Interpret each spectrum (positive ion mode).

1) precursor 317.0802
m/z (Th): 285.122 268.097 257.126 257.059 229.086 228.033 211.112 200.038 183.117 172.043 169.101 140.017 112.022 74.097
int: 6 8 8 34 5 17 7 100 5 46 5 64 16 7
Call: Likely formula C12H16N2O6S ([M+H]+, ion C12H17N2O6S+). Retention time: 216 s.
Peak assignments: 74.097 = C4H12N+; 112.022 = C5H6NS+; 140.017 = C6H6NOS+; 172.043 = C7H10NO2S+; 200.038 = C8H10NO3S+; 228.033 = C9H10NO4S+ (loss of C3H7NO2); 257.059 = C10H13N2O4S+ (loss of C2H4O2)

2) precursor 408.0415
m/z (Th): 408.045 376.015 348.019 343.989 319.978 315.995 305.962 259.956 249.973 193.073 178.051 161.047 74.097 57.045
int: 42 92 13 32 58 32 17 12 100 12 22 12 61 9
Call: Losses from the precursor: CH4O to 376.015. Small ions: 74.097 C4H12N+. Formula candidates: C10H16N3NaO11P+, score 0.08. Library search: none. Retention time: 216 s.

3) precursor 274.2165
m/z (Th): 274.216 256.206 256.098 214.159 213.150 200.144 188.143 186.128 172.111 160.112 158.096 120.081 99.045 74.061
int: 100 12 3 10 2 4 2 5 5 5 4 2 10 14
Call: Likely formula C18H27NO ([M+H]+, ion C18H28NO+). Retention time: 216 s.
Peak assignments: 74.061 = C3H8NO+; 120.081 = C8H10N+; 158.096 = C11H12N+; 160.112 = C11H14N+; 186.128 = C13H16N+ (loss of C5H12O); 188.143 = C13H18N+ (loss of C5H10O); 200.144 = C14H18N+ (loss of C4H10O); 214.159 = C15H20N+ (loss of C3H8O); 256.206 = C18H26N+ (loss of H2O); 274.216 = C18H28NO+ (precursor)

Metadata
Source given for the study: environmental samples
MS platform: Q Exactive HF
Preparation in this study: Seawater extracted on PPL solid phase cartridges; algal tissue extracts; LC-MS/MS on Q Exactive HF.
Run details: water position: Benthos; extract: PPL solid phase extraction; setting: kelp forest site 1; material: seawater dissolved organic matter
Project: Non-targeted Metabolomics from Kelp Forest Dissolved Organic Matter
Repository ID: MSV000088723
